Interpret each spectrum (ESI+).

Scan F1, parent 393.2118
84.0458, 22
86.0979, 40
102.0560, 30
110.0722, 71
116.0726, 19
120.0813, 83 C8H10N+
129.0680, 21
129.1038, 32
132.0837, 21
136.0756, 25 C8H10NO+
138.0924, 60
155.1193, 35
167.0836, 19
182.1280, 81 C9H16N3O+
183.1127, 100 C9H15N2O2+
185.0923, 27 C8H13N2O3+
200.1377, 22
215.1331, 19
Which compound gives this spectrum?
Best ion formula, uncertain: C19H29N4O5+. This ion alone may not settle the call. (p = 0.57). tR 3.1 min.

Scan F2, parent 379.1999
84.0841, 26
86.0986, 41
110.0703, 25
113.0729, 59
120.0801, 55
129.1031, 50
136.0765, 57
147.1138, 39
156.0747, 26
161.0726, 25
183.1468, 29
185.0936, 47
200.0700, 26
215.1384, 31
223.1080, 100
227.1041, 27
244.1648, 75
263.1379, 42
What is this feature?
Best ion formula, uncertain: C23H27N2O3+. tR 3.1 min.

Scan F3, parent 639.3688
129.1022, 8 C6H13N2O+
141.1024, 6 C7H13N2O+
143.1186, 6 C7H15N2O+
169.0978, 13 C8H13N2O2+
171.1136, 27
197.1286, 13 C10H17N2O2+
199.1796, 15 C11H23N2O+
214.1184, 16 C9H16N3O3+
217.1168, 11
227.1763, 11
244.1638, 48
245.1121, 42 C10H17N2O5+
245.1659, 7
272.1585, 34 C10H20N6O3+•
284.1950, 37 C12H24N6O2+•
342.1653, 100 C15H24N3O6+
343.1671, 21
413.2028, 8 C18H29N4O7+
Identity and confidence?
C30H51N6O9+; most likely C30H50N6O9 as [M+H]+. No structure assigned. Likely class: Polypeptides. This scan alone may not settle the call. (p = 0.90). tR 3.2 min.

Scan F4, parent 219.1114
103.0555, 12
105.0742, 12
115.0546, 81 C9H7+
116.0496, 11 C8H6N+
117.0575, 100 C8H7N+•
118.0615, 12
120.0810, 11 C8H10N+ loss of C4H5NO2
130.0647, 50 C9H8N+ loss of C3H7NO2
132.0791, 73
142.0632, 40
143.0735, 27 C10H9N+•
144.0435, 84 C9H6NO+ loss of C3H9NO
145.0526, 58 C9H7NO+•
158.0853, 17
159.0911, 9 C10H11N2+ loss of C2H4O2
160.0754, 65 C10H10NO+ loss of C2H5NO
161.0717, 8 C9H9N2O+ loss of C3H6O
170.0588, 11
Annotation?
C12H15N2O2+; most likely C12H14N2O2 as [M+H]+. No structure assigned. (p = 0.88). tR 3.2 min.

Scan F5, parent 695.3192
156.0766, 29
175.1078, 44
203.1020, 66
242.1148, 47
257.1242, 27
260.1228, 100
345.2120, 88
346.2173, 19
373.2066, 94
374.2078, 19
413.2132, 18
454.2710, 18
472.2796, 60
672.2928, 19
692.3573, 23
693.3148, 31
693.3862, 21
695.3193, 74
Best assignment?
Small ions: 156.0766 C6H10N3O2+. Formula: undetermined. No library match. tR 3.2 min.

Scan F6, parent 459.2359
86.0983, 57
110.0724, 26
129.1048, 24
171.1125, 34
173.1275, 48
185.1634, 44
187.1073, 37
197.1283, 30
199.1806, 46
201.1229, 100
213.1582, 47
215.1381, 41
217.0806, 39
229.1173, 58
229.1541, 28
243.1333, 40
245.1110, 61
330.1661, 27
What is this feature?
Small ions: 171.1125 C8H15N2O2+. Formula: undetermined. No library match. tR 3.1 min.

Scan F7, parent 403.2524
84.0833, 18
86.0985, 66
110.0709, 44 C5H8N3+
120.0817, 29
129.1021, 83 C6H13N2O+
130.0641, 23 C9H8N+
130.0871, 23 C6H12NO2+
132.0834, 22
143.1177, 100 C7H15N2O+
156.0763, 18 C6H10N3O2+
159.0921, 38 C10H11N2+
170.0598, 20 C11H8NO+
171.1143, 24
173.1301, 19
187.1055, 24
187.1424, 20
201.1257, 34 C12H15N3+•
263.1356, 25 C9H19N4O5+
Identity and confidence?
C18H35N4O6+; most likely C18H34N4O6 as [M+H]+. No structure assigned. This scan alone may not settle the call. (p = 0.70). tR 3.1 min.

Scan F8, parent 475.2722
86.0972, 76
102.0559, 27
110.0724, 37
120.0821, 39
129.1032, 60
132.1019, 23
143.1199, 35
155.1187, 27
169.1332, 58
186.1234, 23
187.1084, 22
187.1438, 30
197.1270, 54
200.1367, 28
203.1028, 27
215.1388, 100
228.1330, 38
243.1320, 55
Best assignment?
Small ions: 169.1332 C9H17N2O+, 132.1019 C6H14NO2+. Formula: undetermined. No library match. tR 3.2 min.

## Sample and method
Source: Mus musculus
Mass spectrometer: maXis 4G
Material: duodenum
Treatment: glycocholic acid gavage
Extract: methanol-water (7:3)
Data set: Bile acids gavage experiment
